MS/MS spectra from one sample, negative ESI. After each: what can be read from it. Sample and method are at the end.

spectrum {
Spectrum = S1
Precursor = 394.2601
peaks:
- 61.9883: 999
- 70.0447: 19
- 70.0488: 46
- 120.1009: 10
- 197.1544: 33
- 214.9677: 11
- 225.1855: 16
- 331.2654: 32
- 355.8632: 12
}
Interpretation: Ion formula probably C22H36NO5-. Energy setting: 27.5.

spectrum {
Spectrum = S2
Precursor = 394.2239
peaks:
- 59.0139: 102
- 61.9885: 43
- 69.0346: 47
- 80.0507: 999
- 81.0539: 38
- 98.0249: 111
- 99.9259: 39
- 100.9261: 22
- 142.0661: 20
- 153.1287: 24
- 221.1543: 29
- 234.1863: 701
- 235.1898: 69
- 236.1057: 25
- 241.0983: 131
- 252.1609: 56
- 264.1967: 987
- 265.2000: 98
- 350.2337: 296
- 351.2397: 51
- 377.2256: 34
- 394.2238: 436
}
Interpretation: Formula candidates: C21H32NO6-, score 0.63. Under C21H32NO6-: assigned ions: 350.2337 C20H32NO4-, 264.1967 C16H26NO2-, 252.1609 C14H22NO3-, 234.1863 C15H24NO-, 98.0249 C4H4NO2-, 80.0507 C5H6N-, 69.0346 C4H5O-, 59.0139 C2H3O2-. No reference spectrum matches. Energy setting: 27.5.

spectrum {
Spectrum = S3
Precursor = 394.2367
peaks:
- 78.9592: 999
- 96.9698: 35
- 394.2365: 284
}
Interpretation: Ion C18H37NO6P-, likely [M-H]- of C18H38NO6P; structure open. Energy setting: 27.5.
Assigned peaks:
  78.9592 O3P-
  394.2365 precursor

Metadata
Organism listed for the study: Houttuynia cordata
Acquired on: Q Exactive
Title: Reference metabolome of Houttuynia cordata, several tissues, redundant spectra removed
